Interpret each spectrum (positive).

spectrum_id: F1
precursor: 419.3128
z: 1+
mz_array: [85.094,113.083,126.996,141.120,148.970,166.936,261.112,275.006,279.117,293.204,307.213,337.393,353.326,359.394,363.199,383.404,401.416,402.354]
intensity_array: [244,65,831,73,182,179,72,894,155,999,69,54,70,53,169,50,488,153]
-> Ion formula probably C26H43O4+. This scan alone may not settle the call. Some main peaks are unassigned, so the spectrum may be mixed. RT = 2210 s

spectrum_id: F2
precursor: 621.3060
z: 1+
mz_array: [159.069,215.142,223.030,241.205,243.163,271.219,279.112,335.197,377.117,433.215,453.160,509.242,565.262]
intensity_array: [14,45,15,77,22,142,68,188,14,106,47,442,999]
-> The ion is C33H51O7P2+. This scan alone may not settle the call. RT = 2219 s

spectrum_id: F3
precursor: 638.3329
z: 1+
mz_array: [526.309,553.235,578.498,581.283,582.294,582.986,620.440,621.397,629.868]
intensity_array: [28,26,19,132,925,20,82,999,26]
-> Ion formula probably C33H54NO7P2+. This ion alone may not settle the call. RT = 2221 s

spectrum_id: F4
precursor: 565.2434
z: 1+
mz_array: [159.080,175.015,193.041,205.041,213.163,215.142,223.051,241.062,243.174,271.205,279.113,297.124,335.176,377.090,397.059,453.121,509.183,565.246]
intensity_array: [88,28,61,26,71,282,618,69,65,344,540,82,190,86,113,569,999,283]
ion: ["C11H11O+",null,null,null,"C16H21+","C15H19O+","C11H12O3P+","C11H14O4P+","C17H23O+","C19H27O+","C15H20O3P+","C15H22O4P+","C19H28O3P+","C15H23O7P2+ (C14H20 lost)","C17H19O7P2+ (C12H24 lost)","C21H27O7P2+ (C8H16 lost)","C25H35O7P2+ (C4H8 lost)","C29H43O7P2+ (precursor)"]
-> Ion formula probably C29H43O7P2+. Confidence 0.58. RT = 2224 s

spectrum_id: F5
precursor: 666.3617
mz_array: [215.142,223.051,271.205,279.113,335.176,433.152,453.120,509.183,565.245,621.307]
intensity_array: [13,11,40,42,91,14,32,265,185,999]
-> Precursor loses C2H7N to 621.307. Formula candidates: C29H57NNaO14+ 0.25. RT = 2256 s

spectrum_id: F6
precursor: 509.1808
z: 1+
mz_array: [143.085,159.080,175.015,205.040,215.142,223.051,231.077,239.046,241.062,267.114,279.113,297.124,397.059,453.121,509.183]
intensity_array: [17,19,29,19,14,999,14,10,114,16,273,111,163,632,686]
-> Likely metal adduct ion. Confidence 0.66. RT = 2258 s

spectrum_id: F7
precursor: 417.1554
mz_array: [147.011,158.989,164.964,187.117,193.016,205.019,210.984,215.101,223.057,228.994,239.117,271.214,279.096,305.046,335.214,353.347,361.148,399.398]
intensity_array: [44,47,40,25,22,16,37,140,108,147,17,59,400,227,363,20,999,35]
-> Ion formula probably C19H31O6P2+. This scan alone may not settle the call. Some main peaks are unassigned, so the spectrum may be mixed. RT = 2270 s

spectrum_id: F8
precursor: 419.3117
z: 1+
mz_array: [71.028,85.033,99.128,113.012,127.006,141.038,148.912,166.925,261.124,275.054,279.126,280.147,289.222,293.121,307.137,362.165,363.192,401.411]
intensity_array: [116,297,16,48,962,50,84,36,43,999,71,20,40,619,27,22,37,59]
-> Ion formula probably C26H43O4+. This scan alone may not settle the call. Some main peaks are unassigned, so the spectrum may be mixed. RT = 2272 s

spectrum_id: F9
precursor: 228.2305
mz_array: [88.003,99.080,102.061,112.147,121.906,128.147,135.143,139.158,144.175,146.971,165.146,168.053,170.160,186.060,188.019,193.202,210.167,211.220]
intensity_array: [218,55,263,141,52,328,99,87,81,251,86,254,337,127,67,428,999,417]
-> Ion formula probably C14H30NO+. Some main peaks are unassigned, so the spectrum may be mixed. RT = 2273 s

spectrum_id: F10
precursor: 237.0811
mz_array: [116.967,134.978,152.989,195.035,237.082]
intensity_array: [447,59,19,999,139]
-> Likely calcium adduct ion: CaC8H21O3S+. Confidence 0.93. RT = 2276 s

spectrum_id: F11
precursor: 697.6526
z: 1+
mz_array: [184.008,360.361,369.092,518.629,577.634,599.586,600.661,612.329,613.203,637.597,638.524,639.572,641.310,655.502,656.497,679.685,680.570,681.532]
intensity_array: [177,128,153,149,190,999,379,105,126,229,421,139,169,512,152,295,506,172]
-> Likely inorganic or metal-containing ion. Confidence 0.65. RT = 2280 s

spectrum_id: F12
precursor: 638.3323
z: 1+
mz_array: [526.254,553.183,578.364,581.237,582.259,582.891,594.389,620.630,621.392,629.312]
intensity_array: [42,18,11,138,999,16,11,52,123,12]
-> Ion formula probably C33H54NO7P2+. This ion alone may not settle the call. Some main peaks are unassigned, so the spectrum may be mixed. RT = 2285 s

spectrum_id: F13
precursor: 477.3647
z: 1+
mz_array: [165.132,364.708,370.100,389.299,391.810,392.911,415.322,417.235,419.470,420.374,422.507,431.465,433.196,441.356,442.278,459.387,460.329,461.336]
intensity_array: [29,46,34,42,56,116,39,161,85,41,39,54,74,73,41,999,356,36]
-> Ion formula probably C28H49N2O4+. This scan alone may not settle the call. RT = 2286 s

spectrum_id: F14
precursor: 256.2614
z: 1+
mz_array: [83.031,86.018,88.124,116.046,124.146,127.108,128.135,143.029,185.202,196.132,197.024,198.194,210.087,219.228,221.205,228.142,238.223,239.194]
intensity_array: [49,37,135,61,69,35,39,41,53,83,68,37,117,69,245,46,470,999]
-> Ion formula probably C16H34NO+. This scan alone may not settle the call. Some main peaks are unassigned, so the spectrum may be mixed. RT = 2288 s

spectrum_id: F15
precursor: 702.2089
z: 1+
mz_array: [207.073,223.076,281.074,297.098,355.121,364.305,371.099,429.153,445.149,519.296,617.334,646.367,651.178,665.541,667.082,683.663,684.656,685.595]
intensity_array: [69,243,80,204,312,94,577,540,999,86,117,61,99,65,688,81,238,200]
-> Likely siloxane background ion. This scan alone may not settle the call. Confidence 0.93. RT = 2291 s

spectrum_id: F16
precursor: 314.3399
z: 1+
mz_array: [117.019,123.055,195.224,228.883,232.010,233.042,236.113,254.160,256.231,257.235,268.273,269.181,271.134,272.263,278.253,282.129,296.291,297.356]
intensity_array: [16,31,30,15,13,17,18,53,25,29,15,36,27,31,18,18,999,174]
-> Ion formula probably C20H44NO+. This scan alone may not settle the call. RT = 2311 s

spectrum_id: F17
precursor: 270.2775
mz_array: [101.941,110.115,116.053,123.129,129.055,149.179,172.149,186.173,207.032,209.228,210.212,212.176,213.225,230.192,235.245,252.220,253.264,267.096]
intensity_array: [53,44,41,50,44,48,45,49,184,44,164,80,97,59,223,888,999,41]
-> Ion formula probably C17H36NO+. This scan alone may not settle the call. Some main peaks are unassigned, so the spectrum may be mixed. RT = 2313 s

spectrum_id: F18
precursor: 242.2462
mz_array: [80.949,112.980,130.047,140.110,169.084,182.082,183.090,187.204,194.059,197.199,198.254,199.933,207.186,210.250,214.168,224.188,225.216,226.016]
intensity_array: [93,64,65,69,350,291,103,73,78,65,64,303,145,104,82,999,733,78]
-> Ion formula probably C15H32NO+. Some main peaks are unassigned, so the spectrum may be mixed. RT = 2331 s

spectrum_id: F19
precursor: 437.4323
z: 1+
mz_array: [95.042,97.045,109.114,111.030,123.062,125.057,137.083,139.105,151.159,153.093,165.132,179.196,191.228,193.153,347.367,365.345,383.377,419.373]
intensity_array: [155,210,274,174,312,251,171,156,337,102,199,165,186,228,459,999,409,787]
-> Ion formula probably C29H57O2+. This scan alone may not settle the call. Some main peaks are unassigned, so the spectrum may be mixed. RT = 2332 s

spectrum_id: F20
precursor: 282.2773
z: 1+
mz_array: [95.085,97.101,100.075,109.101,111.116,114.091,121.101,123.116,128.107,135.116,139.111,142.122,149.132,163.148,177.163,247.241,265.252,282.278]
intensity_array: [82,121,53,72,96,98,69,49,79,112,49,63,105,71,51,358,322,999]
ion: ["C7H11+ (C11H25NO lost)","C7H13+ (C11H23NO lost)","C5H10NO+ (C13H26 lost)","C8H13+ (C10H23NO lost)","C8H15+ (C10H21NO lost)","C6H12NO+ (C12H24 lost)","C9H13+ (C9H23NO lost)","C9H15+ (C9H21NO lost)","C7H14NO+ (C11H22 lost)","C10H15+ (C8H21NO lost)","C9H15O+ (C9H21N lost)","C8H16NO+ (C10H20 lost)","C11H17+ (C7H19NO lost)",null,null,"C18H31+ (H2O + NH3 lost)","C18H33O+ (NH3 lost)","C18H36NO+ (precursor)"]
-> Tentatively the lipid FA 18:1 amide (C18H35NO, [M+H]+). Confidence 0.61. RT = 2334 s

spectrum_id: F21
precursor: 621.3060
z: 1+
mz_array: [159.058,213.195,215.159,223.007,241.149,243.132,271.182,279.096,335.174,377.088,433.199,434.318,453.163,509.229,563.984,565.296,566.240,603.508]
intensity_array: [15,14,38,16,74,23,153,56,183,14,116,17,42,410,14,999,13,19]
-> The ion is C33H51O7P2+. This scan alone may not settle the call. Some main peaks are unassigned, so the spectrum may be mixed. RT = 2345 s

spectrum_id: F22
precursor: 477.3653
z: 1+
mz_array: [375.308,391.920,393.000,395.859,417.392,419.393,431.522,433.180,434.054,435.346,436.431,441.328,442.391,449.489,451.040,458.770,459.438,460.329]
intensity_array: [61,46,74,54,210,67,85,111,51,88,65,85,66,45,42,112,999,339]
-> Ion formula probably C28H49N2O4+. This scan alone may not settle the call. RT = 2346 s

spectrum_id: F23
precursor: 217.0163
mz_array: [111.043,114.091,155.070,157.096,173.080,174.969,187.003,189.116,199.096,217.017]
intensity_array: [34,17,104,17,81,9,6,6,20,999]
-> Low-mass fragments fit 111.043 C6H7O2+. RT = 2351 s

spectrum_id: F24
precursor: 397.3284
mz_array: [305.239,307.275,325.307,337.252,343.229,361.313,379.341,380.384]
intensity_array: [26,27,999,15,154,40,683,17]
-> Ion formula probably C24H45O4+. This scan alone may not settle the call. RT = 2354 s

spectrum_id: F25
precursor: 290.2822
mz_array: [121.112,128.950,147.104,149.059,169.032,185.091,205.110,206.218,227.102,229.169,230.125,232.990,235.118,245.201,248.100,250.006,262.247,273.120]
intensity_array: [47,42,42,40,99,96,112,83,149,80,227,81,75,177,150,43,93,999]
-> Ion formula probably C20H36N+. This scan alone may not settle the call. RT = 2357 s

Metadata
Source: Homo sapiens
Instrument: LTQ Orbitrap Velos
Study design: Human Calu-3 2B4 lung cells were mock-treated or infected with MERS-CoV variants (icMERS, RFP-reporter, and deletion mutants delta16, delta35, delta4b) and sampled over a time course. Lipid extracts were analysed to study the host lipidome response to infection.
Sample: time: 3 hours; method: lipidomics, positive mode; treatment: icMERS-CoV infection; material: Calu-3 2B4 cells
Data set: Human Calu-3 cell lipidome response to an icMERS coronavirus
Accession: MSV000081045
